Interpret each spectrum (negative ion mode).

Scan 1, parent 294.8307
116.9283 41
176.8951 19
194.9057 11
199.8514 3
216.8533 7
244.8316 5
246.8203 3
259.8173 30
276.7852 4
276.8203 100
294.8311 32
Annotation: Reads as inorganic or metal-containing ion. Elutes at 4.7 min. Energy setting: 40.

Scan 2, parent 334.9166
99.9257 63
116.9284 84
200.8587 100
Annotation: Reads as inorganic or metal-containing ion. Elutes at 4.7 min. Energy setting: 40.

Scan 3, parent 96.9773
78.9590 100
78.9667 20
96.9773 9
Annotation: Reads as inorganic or metal-containing ion. This scan alone may not settle the call. The spectrum may be mixed. Elutes at 4.8 min. Energy setting: 40.

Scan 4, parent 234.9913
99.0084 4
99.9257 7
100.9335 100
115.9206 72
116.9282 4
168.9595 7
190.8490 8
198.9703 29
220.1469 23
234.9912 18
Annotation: Reads as metal adduct ion. Elutes at 4.8 min. Energy setting: 40.

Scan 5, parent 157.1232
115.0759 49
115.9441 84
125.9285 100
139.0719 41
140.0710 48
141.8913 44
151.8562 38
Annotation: Best ion formula, uncertain: C9H17O2-. Some main peaks are unassigned, so the spectrum may be mixed. Elutes at 4.8 min. Energy setting: 40.

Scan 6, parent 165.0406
74.9906 9
79.9572 77
80.9649 5
91.0218 4
93.0011 3
121.0293 20
149.0093 100 C4H5O6-
165.0409 20 C5H9O6- precursor
Annotation: Best ion formula, uncertain: C5H9O6-. This spectrum alone may not be enough to confirm it. Elutes at 4.8 min. Energy setting: 40.

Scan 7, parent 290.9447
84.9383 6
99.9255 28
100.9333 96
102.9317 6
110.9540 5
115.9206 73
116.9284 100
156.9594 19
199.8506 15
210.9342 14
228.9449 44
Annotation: Reads as inorganic or metal-containing ion. Elutes at 4.8 min. Energy setting: 40.

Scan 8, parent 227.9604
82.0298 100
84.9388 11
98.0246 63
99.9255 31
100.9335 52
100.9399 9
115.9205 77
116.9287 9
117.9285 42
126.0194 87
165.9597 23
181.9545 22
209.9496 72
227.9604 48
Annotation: Reads as inorganic or metal-containing ion. Elutes at 4.8 min. Energy setting: 40.

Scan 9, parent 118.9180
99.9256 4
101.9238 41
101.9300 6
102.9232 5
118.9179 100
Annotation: Reads as inorganic or metal-containing ion. The spectrum may be mixed. Elutes at 4.8 min. Energy setting: 40.

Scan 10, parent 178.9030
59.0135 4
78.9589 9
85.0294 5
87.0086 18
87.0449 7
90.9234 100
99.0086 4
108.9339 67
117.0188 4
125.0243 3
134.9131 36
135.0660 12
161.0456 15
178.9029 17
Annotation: Neutral losses: CO2 to 134.9131. Elutes at 4.8 min. Energy setting: 40.

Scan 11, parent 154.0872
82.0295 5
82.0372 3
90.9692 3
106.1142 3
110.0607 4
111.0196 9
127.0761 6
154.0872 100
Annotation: Best ion formula, uncertain: C8H12NO2-. Elutes at 4.8 min. Energy setting: 40.

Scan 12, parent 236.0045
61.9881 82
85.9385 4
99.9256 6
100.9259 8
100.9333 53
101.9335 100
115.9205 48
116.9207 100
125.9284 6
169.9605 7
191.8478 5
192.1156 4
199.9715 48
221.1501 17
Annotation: Reads as inorganic or metal-containing ion. The spectrum may be mixed. Elutes at 4.8 min. Energy setting: 40.

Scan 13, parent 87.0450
55.0186 19 C3H3O-
69.0345 5 C4H5O-
78.9590 4
85.0293 3
87.0450 100 C4H7O2- precursor
Annotation: Ion C4H7O2-, likely [M-H]- of C4H8O2; structure open. Elutes at 4.8 min. Energy setting: 40.
Structure candidates for C4H8O2 [M-H]-, most likely first: 2-methylcyclopropane-1,1-diol, CC1CC1(O)O 6%; 1-Hydroxybutan-2-one, CCC(=O)CO 6%; not listed 88%

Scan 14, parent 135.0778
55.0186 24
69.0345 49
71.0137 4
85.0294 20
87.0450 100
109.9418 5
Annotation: Low-mass fragments fit 87.0450 C4H7O2-, 69.0345 C4H5O-, 55.0186 C3H3O-. The spectrum may be mixed. Elutes at 4.7 min. Energy setting: 40.

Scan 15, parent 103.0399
55.0185 10 C3H3O-
57.0344 84 C3H5O-
59.0136 13 C2H3O2-
59.0249 100
73.0290 10 C3H5O2-
85.0294 29 C4H5O2-
101.0242 10
103.0399 49 C4H7O3- precursor
Annotation: The ion is C4H7O3-. The spectrum may be mixed. Elutes at 4.8 min. Energy setting: 40.

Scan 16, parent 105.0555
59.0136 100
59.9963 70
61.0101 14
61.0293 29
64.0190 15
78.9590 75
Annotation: Neutral losses: C2H6O to 59.0136. Low-mass fragments fit 61.0293 C2H5O2-, 59.0136 C2H3O2-. Elutes at 4.8 min. Energy setting: 40.

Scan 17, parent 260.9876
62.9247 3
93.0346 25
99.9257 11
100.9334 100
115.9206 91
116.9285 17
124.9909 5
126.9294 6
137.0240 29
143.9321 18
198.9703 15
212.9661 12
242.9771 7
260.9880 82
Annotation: Reads as inorganic or metal-containing ion. Elutes at 4.8 min. Energy setting: 40.

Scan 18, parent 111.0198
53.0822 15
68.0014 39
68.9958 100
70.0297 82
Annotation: Ion C4H3N2O2-, likely [M-H]- of C4H4N2O2; structure open. Some main peaks are unassigned, so the spectrum may be mixed. Elutes at 4.8 min. Energy setting: 40.

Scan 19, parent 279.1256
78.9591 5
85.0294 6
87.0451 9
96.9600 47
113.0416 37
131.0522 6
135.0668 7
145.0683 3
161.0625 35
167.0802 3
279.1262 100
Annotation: Low-mass fragments fit 87.0451 C4H7O2-, 85.0294 C4H5O2-. Elutes at 4.8 min. Energy setting: 40.

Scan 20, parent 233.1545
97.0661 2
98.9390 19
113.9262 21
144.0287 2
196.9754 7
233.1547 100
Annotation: Best ion formula, uncertain: C15H21O2-. This scan alone may not settle the call. Elutes at 4.8 min. Energy setting: 40.

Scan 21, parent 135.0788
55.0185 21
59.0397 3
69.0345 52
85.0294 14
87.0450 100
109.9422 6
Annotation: Low-mass fragments fit 87.0450 C4H7O2-, 69.0345 C4H5O-, 55.0185 C3H3O-. The spectrum may be mixed. Elutes at 4.8 min. Energy setting: 40.

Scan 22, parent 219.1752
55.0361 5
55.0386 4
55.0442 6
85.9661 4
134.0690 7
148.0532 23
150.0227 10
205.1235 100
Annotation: Best ion formula, uncertain: C15H23O-. Some main peaks are unassigned, so the spectrum may be mixed. Elutes at 4.7 min. Energy setting: 40.

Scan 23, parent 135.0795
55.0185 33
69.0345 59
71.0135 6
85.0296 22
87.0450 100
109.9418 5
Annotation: Low-mass fragments fit 69.0345 C4H5O-, 55.0185 C3H3O-. The spectrum may be mixed. Elutes at 4.7 min. Energy setting: 40.

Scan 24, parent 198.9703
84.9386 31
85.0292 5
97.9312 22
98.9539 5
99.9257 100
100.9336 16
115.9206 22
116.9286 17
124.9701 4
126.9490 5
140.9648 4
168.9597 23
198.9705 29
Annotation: Reads as inorganic or metal-containing ion. The spectrum may be mixed. Elutes at 4.7 min. Energy setting: 40.

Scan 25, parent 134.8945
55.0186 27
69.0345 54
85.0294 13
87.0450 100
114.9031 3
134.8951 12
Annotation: Unassigned. The spectrum may be mixed. Elutes at 4.8 min. Energy setting: 40.

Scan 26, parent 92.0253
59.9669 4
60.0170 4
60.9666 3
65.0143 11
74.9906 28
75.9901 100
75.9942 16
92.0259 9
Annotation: Best ion formula, uncertain: C4H2N3-. This spectrum alone may not be enough to confirm it. Some main peaks are unassigned, so the spectrum may be mixed. Elutes at 4.8 min. Energy setting: 40.

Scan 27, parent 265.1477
96.9600 100 HO4S-
110.0245 5
116.9284 32
229.8878 5
265.1474 91 C12H25O4S- precursor
Annotation: Ion C12H25O4S-, likely [M-H]- of C12H26O4S; structure open. Likely class: Organic sulfuric acids and derivatives. This scan alone may not settle the call. Elutes at 4.8 min. Energy setting: 40.
Structure candidates for C12H26O4S [M-H]-, most likely first: Dodecyl sulfate, CCCCCCCCCCCCOS(=O)(=O)O 30%; dodecan-5-yl hydrogen sulfate, CCCCCCCC(CCCC)OS(=O)(=O)O 3%; dodecan-4-yl hydrogen sulfate, CCCCCCCCC(CCC)OS(=O)(=O)O 3%; not listed 64%

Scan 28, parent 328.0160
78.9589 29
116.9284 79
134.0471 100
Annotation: Reads as inorganic or metal-containing ion. The spectrum may be mixed. Elutes at 4.8 min. Energy setting: 40.

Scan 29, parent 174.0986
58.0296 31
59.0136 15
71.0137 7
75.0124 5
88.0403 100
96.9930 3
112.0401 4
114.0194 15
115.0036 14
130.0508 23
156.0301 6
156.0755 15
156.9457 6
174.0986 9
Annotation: Not annotated. The spectrum may be mixed. Elutes at 4.8 min. Energy setting: 40.

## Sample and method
Acquired on: Thermo Q Exactive HF-X Orbitrap
Run details: method: data-dependent MS/MS, negative mode; run type: pooled QC; material: Brain; chromatography: HILIC; SeQuant ZIC- pHILIC (150 x 2.1mm,5um)
Dataset: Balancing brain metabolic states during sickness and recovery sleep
